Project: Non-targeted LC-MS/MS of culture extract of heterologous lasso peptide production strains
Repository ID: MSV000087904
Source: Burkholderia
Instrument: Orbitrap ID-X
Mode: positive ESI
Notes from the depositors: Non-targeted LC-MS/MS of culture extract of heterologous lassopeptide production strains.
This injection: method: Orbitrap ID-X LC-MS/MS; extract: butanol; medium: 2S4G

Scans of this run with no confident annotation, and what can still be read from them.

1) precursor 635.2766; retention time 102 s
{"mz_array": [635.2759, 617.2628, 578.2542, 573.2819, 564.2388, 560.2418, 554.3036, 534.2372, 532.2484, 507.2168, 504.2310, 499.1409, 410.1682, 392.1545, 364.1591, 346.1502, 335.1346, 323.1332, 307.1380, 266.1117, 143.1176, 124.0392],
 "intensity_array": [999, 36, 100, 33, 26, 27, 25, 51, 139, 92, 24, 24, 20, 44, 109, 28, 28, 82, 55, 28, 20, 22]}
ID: C25H40N8NaO10+; most likely C25H40N8O10 as [M+Na]+. No structure assigned. Another ion of the same compound would help confirm this.
Assigned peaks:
- 635.2759 C25H40N8NaO10+ (precursor)
- 578.2542 C23H37N7NaO9+ loss of C2H3NO
- 564.2388 C22H35N7NaO9+ loss of C3H5NO
- 534.2372 C17H35N8NaO10+•
- 532.2484 C22H35N7NaO7+ loss of C3H5NO3
- 143.1176 C7H15N2O+
- 124.0392 C6H6NO2+

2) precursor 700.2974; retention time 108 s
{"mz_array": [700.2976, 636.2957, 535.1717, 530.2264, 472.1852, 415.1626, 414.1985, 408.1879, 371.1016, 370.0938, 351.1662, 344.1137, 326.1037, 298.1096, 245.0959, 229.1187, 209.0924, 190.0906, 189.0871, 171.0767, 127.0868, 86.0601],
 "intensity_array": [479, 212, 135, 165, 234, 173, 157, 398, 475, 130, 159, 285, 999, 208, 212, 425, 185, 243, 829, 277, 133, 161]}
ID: Small ions: 171.0767 C7H11N2O3+, 127.0868 C6H11N2O+, 86.0601 C4H8NO+.

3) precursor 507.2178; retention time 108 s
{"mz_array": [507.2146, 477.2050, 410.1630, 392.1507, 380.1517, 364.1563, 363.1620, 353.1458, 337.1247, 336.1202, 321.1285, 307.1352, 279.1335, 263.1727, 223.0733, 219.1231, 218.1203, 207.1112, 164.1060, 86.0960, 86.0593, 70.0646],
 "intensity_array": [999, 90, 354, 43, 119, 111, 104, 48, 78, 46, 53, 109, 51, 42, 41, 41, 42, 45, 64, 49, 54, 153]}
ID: Small ions: 86.0960 C5H12N+, 70.0646 C4H8N+.
